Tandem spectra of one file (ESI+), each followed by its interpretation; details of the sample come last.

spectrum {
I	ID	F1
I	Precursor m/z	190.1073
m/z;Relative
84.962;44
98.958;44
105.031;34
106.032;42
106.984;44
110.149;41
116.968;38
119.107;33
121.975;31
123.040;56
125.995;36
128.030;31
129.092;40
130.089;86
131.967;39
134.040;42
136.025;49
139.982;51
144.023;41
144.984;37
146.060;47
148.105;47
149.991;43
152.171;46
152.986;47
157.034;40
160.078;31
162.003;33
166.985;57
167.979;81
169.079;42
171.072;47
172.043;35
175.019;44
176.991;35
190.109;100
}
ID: Best ion formula, uncertain: C8H16NO4+. A better scan would help confirm this. Some main peaks are unassigned, so the spectrum may be mixed. Observed at 78 s.

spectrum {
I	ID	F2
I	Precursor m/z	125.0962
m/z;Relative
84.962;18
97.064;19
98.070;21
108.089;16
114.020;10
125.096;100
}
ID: C8H13O+; most likely C8H12O as [M+H]+. No structure assigned. Observed at 79 s.

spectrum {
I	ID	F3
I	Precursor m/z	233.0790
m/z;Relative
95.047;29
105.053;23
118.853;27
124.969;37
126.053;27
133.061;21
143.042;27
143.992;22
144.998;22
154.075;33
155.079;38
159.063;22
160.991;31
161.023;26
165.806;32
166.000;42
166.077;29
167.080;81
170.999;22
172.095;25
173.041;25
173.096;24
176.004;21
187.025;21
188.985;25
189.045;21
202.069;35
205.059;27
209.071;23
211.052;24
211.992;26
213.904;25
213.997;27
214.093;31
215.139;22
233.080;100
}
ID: The ion is C11H14NaO4+. Another ion of the same compound would help confirm this. Some main peaks are unassigned, so the spectrum may be mixed. Observed at 79 s.

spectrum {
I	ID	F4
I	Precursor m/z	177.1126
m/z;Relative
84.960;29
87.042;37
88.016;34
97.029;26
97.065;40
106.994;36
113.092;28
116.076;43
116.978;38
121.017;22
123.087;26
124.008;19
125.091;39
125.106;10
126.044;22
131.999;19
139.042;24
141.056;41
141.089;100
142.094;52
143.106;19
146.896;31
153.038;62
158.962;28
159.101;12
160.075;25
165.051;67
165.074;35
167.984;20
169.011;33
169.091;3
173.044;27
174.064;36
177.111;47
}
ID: Best ion formula, uncertain: C8H17O4+. A better scan would help confirm this. Some main peaks are unassigned, so the spectrum may be mixed. Observed at 79 s.

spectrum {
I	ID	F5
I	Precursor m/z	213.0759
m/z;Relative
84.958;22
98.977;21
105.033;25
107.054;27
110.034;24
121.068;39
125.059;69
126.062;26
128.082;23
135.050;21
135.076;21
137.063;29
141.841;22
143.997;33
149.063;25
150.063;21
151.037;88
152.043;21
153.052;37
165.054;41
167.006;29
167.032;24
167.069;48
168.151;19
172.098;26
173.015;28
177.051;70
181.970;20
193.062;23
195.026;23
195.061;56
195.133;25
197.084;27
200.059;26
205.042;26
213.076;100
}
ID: Best ion formula, uncertain: C10H13O5+. Some main peaks are unassigned, so the spectrum may be mixed. Observed at 84 s.

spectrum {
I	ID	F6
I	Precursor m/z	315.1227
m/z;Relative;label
99.041;2;
105.032;10;
109.065;2;
111.907;3;
113.096;3;
114.095;3;
116.065;3;
124.957;2;
130.083;2;
135.041;3;
137.112;2;
143.115;2;
149.060;100;C9H9O2+
149.135;2;
150.065;13;
154.075;3;
157.083;40;
159.061;2;
167.003;3;
167.037;2;
181.089;4;
183.099;5;
197.081;2;
206.065;2;
216.114;3;
231.011;2;
239.057;2;
250.186;2;
255.129;2;
258.062;3;
279.080;3;
281.110;3;
285.077;3;
287.058;3;
306.127;3;
308.106;3;
}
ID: [M+H]+ of C18H18O5; a weak lead is Diethylene glycol dibenzoate, O=C(OCCOCCOC(=O)c1ccccc1)c1ccccc1 or something close to it. A better scan would help confirm this. Observed at 87 s.
Structure candidates for C18H18O5 [M+H]+, most likely first: Diethylene glycol dibenzoate, O=C(OCCOCCOC(=O)c1ccccc1)c1ccccc1, p=0.35 | something else, p=0.65

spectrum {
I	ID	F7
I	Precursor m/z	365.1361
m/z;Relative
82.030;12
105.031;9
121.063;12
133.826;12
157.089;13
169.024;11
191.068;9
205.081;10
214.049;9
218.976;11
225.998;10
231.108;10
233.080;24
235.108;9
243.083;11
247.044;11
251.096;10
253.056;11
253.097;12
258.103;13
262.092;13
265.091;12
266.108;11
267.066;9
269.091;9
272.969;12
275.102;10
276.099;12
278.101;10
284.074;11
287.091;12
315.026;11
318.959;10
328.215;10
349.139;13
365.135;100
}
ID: The ion is C20H22NaO5+. Another ion of the same compound would help confirm this. Observed at 88 s.

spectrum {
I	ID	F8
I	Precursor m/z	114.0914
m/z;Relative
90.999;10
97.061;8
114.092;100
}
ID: The ion is C6H12NO+. A better scan would help confirm this. Observed at 88 s.

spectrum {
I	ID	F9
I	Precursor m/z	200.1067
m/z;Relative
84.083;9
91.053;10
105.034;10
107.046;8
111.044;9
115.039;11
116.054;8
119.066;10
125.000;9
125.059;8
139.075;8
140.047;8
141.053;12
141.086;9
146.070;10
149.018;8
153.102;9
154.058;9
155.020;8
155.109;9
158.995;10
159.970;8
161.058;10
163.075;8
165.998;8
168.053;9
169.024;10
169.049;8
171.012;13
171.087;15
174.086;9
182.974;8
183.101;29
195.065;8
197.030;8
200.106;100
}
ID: No formula scored well. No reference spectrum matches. Observed at 88 s.

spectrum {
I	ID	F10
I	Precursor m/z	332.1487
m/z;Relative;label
105.034;27;C7H5O+
110.062;9;C6H8NO+
121.063;9;C8H9O+
123.104;9;
130.969;8;
137.060;18;C8H9O2+
138.068;10;
143.106;9;C8H15O2+
149.060;100;C9H9O2+
150.089;10;
151.039;9;C8H7O3+
152.078;8;
157.084;13;
162.081;10;
180.089;11;
185.045;9;C8H9O5+
192.078;11;
194.072;10;
195.101;11;C11H15O3+
197.076;10;
202.089;9;
216.085;10;
221.040;9;
235.090;9;
247.098;16;C14H15O4+ (C4H7NO lost)
249.109;9;
261.121;9;
266.151;11;
276.079;8;
282.101;9;
287.058;9;
305.098;9;
313.254;9;
315.133;11;
325.092;11;
332.144;10;
}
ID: Best ion formula, uncertain: C18H22NO5+. Observed at 90 s.

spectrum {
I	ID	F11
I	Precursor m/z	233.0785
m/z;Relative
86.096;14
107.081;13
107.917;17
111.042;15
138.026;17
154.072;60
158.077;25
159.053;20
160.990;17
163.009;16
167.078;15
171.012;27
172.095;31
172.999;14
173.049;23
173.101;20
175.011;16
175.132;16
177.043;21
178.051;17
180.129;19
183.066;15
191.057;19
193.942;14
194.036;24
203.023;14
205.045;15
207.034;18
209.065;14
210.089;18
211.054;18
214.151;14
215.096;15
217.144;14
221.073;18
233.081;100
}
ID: By mass alone: 107.081 C3H11N2O2+, 86.096 C5H12N+. Often a marker: 86.096 (leucine or isoleucine immonium); isomers are possible. No formula scored well. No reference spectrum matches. Observed at 91 s.

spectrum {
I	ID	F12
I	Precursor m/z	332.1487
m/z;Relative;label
105.051;10;
106.036;6;
127.073;8;
135.106;7;
135.136;8;
137.056;14;
149.059;100;C9H9O2+
150.062;24;
151.071;8;
151.096;7;C6H15O4+
157.085;12;C8H13O3+
167.071;14;C9H11O3+
169.052;10;
170.052;8;
187.063;9;
196.065;12;
201.078;6;
206.071;10;
215.046;14;
216.167;9;
219.044;7;
219.064;8;C12H11O4+
223.034;7;
227.037;6;
227.079;10;
235.026;7;
236.137;7;
239.067;7;
253.072;8;
266.008;7;
271.029;7;
273.039;7;
277.051;7;
311.066;6;
315.122;7;C18H19O5+ (NH3 lost)
330.214;6;
}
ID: Best ion formula, uncertain: C18H22NO5+. Observed at 91 s.

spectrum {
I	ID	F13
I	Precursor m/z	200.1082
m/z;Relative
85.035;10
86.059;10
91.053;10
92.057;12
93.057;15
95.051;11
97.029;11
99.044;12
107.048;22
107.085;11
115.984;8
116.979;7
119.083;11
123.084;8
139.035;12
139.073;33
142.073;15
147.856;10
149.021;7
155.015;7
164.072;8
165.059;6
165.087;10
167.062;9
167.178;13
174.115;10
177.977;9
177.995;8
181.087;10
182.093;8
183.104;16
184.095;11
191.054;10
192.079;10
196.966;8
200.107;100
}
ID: By mass alone: 86.059 C4H8NO+. No formula scored well. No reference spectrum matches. Observed at 92 s.

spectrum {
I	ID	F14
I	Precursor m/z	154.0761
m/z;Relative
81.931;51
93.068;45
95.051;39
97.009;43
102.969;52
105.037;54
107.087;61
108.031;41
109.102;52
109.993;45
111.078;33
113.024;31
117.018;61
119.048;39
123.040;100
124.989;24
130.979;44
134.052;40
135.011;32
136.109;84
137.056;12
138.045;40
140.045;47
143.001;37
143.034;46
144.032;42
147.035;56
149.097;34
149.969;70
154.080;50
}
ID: No formula scored well. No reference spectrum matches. Observed at 95 s.

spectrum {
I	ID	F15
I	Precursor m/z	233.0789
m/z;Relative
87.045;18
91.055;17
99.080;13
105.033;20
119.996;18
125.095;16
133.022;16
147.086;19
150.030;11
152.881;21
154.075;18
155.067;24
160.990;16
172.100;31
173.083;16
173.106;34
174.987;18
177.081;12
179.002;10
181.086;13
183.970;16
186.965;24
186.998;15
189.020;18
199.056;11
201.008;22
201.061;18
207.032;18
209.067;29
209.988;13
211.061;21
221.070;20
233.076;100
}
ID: Best ion formula, uncertain: C11H14NaO4+. Another ion of the same compound would help confirm this. Some main peaks are unassigned, so the spectrum may be mixed. Observed at 96 s.

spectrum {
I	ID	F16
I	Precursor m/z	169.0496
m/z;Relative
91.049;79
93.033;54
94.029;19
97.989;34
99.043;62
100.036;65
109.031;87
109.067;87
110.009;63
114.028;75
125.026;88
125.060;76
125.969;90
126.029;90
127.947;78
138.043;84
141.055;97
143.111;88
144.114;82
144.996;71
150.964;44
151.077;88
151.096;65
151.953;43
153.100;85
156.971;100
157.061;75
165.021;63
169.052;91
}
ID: Mass differences fit CO to 141.055, CO2 to 125.060. No formula scored well. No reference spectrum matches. Observed at 96 s.

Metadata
Organism or sample type: Homo sapiens
Acquired on: maXis (Bruker Daltonics maXis series)
Preparation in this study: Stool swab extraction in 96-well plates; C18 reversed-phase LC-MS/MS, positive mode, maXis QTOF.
Material: human stool
Data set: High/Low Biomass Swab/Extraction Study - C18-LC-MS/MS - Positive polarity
